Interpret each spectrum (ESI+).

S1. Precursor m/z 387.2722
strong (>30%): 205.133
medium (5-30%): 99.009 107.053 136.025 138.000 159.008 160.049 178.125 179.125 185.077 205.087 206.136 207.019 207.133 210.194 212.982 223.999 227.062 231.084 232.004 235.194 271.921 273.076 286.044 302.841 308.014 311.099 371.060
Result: Ion formula probably C20H36N4NaO2+. This scan alone may not settle the call. It comes off at 4.1 min.
Peak assignments: 205.133: C12H17N2O+; 210.194: C10H25N3Na+; 231.084: C9H12N4NaO2+; 235.194: C15H25NO+•

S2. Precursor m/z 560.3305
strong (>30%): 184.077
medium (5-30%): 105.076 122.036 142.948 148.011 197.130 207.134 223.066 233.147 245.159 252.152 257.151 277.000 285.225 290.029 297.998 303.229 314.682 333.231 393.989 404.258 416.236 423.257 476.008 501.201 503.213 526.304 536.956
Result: Ion formula probably C28H51NO8P+. This scan alone may not settle the call. It comes off at 5.9 min.

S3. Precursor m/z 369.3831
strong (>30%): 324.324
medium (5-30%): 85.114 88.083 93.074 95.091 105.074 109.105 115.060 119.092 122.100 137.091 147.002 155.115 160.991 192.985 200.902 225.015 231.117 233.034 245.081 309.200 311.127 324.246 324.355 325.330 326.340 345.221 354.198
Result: Ion formula probably C23H49N2O+. Much of the strong signal is not assigned to this ion. It comes off at 7.9 min.

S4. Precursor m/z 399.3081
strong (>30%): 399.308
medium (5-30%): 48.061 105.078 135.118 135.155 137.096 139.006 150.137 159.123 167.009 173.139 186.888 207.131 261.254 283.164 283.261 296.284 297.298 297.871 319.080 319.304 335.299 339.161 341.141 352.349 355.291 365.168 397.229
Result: Low-mass fragments fit 173.139 C7H17N4O+, 159.123 C6H15N4O+. It comes off at 8.0 min.

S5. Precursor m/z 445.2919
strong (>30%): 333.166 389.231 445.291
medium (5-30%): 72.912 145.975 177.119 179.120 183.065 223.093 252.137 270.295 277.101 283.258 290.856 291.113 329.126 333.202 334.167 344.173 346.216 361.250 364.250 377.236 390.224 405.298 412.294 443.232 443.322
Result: Ion formula probably C25H42NaO5+. Another ion of the same compound would help confirm this. It comes off at 9.1 min.

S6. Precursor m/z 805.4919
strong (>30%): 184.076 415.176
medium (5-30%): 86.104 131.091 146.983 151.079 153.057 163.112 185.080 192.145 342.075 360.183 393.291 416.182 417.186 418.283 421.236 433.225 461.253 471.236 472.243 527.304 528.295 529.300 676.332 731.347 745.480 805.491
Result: Low-mass fragments fit 163.112 C11H15O+. It comes off at 9.6 min.

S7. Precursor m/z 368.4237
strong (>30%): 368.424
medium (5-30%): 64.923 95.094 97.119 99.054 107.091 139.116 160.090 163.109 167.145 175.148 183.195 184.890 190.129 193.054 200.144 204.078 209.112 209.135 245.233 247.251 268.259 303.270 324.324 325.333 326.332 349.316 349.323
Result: Ion formula probably C25H54N+. This scan alone may not settle the call. Much of the strong signal is not assigned to this ion. It comes off at 9.8 min.

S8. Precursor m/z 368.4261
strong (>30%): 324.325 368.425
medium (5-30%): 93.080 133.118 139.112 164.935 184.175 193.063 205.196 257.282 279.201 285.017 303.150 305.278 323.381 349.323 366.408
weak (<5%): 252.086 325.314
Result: Ion formula probably C25H54N+. This scan alone may not settle the call. It comes off at 10.3 min.

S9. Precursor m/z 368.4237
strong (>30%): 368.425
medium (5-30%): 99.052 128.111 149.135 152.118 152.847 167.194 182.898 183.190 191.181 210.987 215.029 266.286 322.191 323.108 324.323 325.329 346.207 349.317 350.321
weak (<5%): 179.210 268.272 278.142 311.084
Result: Ion formula probably C25H54N+. This scan alone may not settle the call. It comes off at 10.3 min.

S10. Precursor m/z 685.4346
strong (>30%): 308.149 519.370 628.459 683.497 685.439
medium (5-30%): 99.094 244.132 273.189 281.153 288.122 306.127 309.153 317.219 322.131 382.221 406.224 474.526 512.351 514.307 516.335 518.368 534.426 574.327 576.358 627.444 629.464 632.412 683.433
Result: The ion is C42H63NaO4P+. Another ion of the same compound would help confirm this. It comes off at 10.5 min.

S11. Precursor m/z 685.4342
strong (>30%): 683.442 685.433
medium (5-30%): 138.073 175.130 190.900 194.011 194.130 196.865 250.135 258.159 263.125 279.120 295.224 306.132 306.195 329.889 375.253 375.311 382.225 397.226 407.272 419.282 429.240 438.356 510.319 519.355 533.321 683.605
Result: The ion is C42H63NaO4P+. Another ion of the same compound would help confirm this. It comes off at 10.6 min.

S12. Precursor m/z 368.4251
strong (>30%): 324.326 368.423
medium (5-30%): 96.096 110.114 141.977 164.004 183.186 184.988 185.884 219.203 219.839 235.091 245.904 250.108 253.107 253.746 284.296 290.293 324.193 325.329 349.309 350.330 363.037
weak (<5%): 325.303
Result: Ion formula probably C25H54N+. This scan alone may not settle the call. It comes off at 10.9 min.

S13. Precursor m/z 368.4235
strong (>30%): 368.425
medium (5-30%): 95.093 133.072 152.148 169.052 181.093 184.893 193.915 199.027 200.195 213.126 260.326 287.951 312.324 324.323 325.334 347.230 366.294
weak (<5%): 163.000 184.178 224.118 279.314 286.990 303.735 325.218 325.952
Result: Ion formula probably C25H54N+. This scan alone may not settle the call. It comes off at 10.9 min.

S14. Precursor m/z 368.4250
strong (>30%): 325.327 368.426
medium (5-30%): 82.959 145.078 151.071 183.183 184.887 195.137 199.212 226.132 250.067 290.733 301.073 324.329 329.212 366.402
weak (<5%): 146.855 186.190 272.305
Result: Ion formula probably C25H54N+. This scan alone may not settle the call. It comes off at 11.0 min.

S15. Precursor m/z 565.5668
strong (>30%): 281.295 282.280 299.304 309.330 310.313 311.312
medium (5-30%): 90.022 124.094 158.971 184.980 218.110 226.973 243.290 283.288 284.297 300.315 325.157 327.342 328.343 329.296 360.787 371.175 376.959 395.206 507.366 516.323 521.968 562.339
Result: Ion formula probably C36H73N2O2+. This scan alone may not settle the call. It comes off at 11.0 min.

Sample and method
Sample origin: Mus musculus
Instrument: maXis
Study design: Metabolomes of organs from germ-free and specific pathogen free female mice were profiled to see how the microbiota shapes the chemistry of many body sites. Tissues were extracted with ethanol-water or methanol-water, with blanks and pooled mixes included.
This injection: method: extraction ethanol-water (9:1); C18 positive ESI; health: healthy; sex: female; genotype: germ free; extract: ethanol-water (9:1)
Project: 3D Germ Free and Specific Pathogen Free Mice
Tags: mouse
MassIVE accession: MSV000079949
